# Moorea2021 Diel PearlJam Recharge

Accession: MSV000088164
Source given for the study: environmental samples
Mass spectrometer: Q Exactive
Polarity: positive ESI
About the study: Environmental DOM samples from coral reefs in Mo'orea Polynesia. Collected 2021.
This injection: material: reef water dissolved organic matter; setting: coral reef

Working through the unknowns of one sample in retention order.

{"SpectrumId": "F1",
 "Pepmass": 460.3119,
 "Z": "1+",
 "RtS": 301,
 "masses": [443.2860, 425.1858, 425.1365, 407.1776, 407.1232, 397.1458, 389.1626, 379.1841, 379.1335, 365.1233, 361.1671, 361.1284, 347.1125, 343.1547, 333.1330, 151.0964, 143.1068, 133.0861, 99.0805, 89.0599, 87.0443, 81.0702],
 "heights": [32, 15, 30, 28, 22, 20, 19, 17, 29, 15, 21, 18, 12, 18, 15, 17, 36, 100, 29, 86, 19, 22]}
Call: C20H46NO10+; most likely C20H42O10 as [M+NH4]+. No structure assigned. A better scan would help confirm this. Confidence 0.93.

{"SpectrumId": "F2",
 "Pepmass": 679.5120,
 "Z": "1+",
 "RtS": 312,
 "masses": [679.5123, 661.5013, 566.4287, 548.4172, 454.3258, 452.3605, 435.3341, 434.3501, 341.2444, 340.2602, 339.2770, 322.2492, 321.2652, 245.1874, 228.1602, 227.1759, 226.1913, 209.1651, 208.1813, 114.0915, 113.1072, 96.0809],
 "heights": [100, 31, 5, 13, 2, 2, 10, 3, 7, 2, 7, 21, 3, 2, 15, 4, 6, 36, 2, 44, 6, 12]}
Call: Best ion formula, uncertain: C36H67N6O6+. A better scan would help confirm this. Confidence 0.79.

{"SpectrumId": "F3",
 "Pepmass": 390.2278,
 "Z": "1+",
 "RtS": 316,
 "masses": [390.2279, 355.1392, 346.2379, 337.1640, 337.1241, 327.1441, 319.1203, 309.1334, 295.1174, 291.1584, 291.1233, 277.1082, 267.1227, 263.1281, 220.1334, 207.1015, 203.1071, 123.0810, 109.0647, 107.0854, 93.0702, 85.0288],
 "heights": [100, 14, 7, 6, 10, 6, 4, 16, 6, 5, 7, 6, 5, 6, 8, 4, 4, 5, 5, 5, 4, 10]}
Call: Losses from the precursor: CO2 to 346.2379. Fragments with one fitting formula: 123.0810 C8H11O+, 109.0647 C7H9O+, 107.0854 C8H11+, 93.0702 C7H9+, 85.0288 C4H5O2+.

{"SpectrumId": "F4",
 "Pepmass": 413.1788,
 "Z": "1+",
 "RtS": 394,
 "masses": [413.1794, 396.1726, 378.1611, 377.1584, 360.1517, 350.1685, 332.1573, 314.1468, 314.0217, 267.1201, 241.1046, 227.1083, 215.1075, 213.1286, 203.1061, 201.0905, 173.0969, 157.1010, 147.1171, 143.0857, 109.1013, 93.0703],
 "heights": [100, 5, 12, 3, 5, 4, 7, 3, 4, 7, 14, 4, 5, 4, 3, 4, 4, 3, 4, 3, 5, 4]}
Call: C18H30NaO9+; most likely C18H30O9 as [M+Na]+. No structure assigned. This ion alone may not settle the call. Confidence 0.84.

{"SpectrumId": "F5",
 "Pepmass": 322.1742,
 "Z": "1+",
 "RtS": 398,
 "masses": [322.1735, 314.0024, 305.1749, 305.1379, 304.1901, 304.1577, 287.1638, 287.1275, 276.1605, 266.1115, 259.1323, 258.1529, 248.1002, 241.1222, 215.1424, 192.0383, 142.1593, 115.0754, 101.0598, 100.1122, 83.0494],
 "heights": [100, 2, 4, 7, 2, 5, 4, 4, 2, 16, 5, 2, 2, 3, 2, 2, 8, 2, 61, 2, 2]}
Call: Losses from the precursor: C4H8 to 266.1115. Fragments with one fitting formula: 142.1593 C9H20N+, 101.0598 C5H9O2+.

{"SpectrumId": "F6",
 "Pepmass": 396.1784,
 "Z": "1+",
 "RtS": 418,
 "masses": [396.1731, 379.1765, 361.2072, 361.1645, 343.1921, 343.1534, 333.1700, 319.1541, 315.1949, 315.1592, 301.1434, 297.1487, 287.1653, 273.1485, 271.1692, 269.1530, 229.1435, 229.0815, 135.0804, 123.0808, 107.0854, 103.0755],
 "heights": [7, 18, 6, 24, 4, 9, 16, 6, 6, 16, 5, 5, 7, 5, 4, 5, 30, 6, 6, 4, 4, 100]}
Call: Ranked ion formulas (unconfirmed): C16H31NO8P+ (score 0.39, explains 78%); C21H27NNaO5+ (score 0.13, explains 86%). Fragments with one fitting formula: 135.0804 C9H11O+, 103.0755 C5H11O2+.

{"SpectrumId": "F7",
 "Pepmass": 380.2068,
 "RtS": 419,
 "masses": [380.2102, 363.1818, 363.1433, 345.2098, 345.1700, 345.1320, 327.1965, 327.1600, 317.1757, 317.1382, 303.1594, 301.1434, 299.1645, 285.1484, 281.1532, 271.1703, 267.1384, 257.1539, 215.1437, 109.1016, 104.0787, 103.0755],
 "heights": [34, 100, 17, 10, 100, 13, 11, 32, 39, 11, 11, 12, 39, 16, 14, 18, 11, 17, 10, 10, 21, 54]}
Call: C20H30NO6+; most likely C20H26O6 as [M+NH4]+. No structure assigned. Confidence 0.98.

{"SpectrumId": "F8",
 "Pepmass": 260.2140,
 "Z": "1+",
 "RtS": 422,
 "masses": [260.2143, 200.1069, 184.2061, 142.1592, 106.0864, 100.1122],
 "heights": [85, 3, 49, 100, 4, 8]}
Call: Fragments with one fitting formula: 142.1592 C9H20N+, 100.1122 C6H14N+.

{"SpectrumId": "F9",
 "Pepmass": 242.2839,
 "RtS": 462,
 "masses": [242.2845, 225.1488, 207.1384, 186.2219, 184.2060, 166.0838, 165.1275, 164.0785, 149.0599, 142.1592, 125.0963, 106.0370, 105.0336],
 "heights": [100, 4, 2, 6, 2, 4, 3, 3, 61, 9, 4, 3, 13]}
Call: Fragments with one fitting formula: 142.1592 C9H20N+.

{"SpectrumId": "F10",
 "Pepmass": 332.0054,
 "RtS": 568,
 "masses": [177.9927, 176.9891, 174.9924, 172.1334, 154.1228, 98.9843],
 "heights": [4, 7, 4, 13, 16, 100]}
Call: Unknown.

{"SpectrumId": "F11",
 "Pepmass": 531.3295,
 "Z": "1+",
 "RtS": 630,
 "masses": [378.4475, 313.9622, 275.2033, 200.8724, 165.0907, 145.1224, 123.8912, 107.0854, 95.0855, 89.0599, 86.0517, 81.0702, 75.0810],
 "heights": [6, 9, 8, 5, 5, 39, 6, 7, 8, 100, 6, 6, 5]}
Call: Fragment formulas: 145.1224 C8H17O2+, 107.0854 C8H11+, 95.0855 C7H11+, 89.0599 C4H9O2+. [M+H]+ of C24H51O10P; best candidate, uncertain: tris[2-(2-butoxyethoxy)ethyl] phosphate, CCCCOCCOCCOP(=O)(OCCOCCOCCCC)OCCOCCOCCCC. Confidence 0.52.
Structure candidates for C24H51O10P [M+H]+, most likely first: tris[2-(2-butoxyethoxy)ethyl] phosphate, CCCCOCCOCCOP(=O)(OCCOCCOCCCC)OCCOCCOCCCC, p=52%; not listed, p=48%
